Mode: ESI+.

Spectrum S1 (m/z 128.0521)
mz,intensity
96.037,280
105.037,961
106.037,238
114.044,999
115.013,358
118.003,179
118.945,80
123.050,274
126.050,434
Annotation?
Ion formula probably C6H10NS+. This scan alone may not settle the call. Much of the strong signal is not assigned to this ion. Retention time: 1.0 min.

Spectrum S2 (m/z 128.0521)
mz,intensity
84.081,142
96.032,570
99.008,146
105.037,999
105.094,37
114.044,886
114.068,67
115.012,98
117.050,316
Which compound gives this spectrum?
Ion formula probably C6H10NS+. This scan alone may not settle the call. Much of the strong signal is not assigned to this ion. Retention time: 1.0 min.

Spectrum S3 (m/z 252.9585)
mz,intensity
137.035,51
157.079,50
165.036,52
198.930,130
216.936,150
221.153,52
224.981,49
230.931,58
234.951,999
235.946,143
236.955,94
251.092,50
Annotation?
Reads as inorganic or metal-containing ion. Confidence 0.80. Retention time: 1.2 min.

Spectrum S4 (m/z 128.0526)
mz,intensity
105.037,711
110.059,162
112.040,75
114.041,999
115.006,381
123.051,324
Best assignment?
Ion formula probably C6H10NS+. This scan alone may not settle the call. Much of the strong signal is not assigned to this ion. Retention time: 1.1 min.

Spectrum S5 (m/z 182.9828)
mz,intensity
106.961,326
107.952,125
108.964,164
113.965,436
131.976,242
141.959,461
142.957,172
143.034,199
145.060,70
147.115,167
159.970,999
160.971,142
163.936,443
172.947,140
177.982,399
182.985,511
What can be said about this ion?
Reads as inorganic or metal-containing ion. Confidence 0.80. Retention time: 1.2 min.

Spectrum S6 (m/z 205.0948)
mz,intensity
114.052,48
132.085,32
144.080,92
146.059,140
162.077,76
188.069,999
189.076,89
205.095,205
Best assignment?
Formula candidates: C9H12F3N2+ (41% of fragment height); C9H14N2NaO2+ (68% of fragment height). Mass differences fit NH3 to 188.069. Retention time: 1.1 min.

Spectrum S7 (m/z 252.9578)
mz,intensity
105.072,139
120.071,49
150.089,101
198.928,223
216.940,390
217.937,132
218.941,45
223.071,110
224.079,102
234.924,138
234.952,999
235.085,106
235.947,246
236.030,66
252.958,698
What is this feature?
Reads as inorganic or metal-containing ion. Confidence 0.80. Retention time: 1.2 min.

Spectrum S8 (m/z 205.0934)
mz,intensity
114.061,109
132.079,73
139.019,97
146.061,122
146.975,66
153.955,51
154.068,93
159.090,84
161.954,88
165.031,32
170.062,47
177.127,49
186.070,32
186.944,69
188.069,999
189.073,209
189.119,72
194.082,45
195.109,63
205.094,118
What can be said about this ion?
Formula candidates: C9H12F3N2+ (17% of fragment height). Retention time: 1.1 min.

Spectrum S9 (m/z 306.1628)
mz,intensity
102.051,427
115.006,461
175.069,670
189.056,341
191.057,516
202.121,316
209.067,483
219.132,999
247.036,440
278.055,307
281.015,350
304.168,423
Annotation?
Ion formula probably C12H24N3O6+. This scan alone may not settle the call. Retention time: 1.0 min.

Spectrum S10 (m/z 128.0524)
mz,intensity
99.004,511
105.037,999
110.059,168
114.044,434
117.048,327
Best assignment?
Ion formula probably C6H10NS+. This scan alone may not settle the call. Much of the strong signal is not assigned to this ion. Retention time: 1.2 min.

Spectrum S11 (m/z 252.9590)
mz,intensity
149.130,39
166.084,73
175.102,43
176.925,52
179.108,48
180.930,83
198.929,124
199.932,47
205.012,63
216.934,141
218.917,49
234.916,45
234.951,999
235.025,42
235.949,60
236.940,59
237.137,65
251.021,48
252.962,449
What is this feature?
Reads as inorganic or metal-containing ion. Confidence 0.80. Retention time: 1.2 min.

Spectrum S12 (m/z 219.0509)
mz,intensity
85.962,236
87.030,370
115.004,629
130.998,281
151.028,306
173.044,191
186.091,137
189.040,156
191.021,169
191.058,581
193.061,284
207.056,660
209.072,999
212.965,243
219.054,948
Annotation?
Mass differences fit C2H4 to 191.021, CH2O to 189.040, CH2O2 to 173.044. Retention time: 1.2 min.

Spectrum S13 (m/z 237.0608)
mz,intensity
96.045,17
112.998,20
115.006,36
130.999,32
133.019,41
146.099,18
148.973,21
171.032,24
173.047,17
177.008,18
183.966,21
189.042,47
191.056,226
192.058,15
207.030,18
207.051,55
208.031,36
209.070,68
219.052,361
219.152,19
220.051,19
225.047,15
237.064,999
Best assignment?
Formula candidates: C9H9N4O4+ (54% of fragment height). Mass differences fit H2O to 219.052, CH2O to 207.051, CH2O2 to 191.056. Retention time: 0.9 min.

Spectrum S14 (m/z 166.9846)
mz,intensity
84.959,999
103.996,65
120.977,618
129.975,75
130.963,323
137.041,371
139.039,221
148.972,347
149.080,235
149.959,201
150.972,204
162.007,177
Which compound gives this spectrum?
Reads as inorganic or metal-containing ion. Confidence 0.80. Retention time: 1.3 min.

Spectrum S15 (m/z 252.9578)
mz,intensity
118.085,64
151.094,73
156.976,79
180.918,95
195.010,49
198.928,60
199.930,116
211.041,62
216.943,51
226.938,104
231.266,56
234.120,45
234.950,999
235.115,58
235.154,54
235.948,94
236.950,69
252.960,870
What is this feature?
Reads as inorganic or metal-containing ion. Confidence 0.80. Retention time: 1.3 min.

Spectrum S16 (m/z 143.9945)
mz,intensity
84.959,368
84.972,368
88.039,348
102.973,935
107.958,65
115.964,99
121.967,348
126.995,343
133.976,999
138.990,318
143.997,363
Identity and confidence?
Reads as inorganic or metal-containing ion. This scan alone may not settle the call. Confidence 0.78. Retention time: 1.2 min.

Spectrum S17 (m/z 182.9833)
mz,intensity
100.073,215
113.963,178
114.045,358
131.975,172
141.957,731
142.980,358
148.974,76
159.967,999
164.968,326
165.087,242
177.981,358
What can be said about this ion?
Reads as inorganic or metal-containing ion. This scan alone may not settle the call. Confidence 0.78. Retention time: 1.3 min.

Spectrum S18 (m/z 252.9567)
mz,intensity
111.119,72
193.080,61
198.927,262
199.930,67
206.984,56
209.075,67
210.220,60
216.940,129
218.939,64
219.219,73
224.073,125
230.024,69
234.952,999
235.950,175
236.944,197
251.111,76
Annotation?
Reads as inorganic or metal-containing ion. Confidence 0.80. Retention time: 1.3 min.

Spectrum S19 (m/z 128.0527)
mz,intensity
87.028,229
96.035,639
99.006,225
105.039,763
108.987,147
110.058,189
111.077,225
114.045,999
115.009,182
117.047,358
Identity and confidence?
Ion formula probably C6H10NS+. This scan alone may not settle the call. Much of the strong signal is not assigned to this ion. Retention time: 0.9 min.

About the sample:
Sample origin: Homo sapiens
MS platform: maXis
Study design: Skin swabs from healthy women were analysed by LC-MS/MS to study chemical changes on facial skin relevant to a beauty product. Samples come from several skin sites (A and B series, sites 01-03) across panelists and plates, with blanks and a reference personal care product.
Run details: clinical group: healthy; method: C18 reverse phase, ESI positive, maXis; material: facial skin swab; extract: ethanol-water 1:1
Data set: Shiseido skin samples
Tags: skin, beauty products
Repository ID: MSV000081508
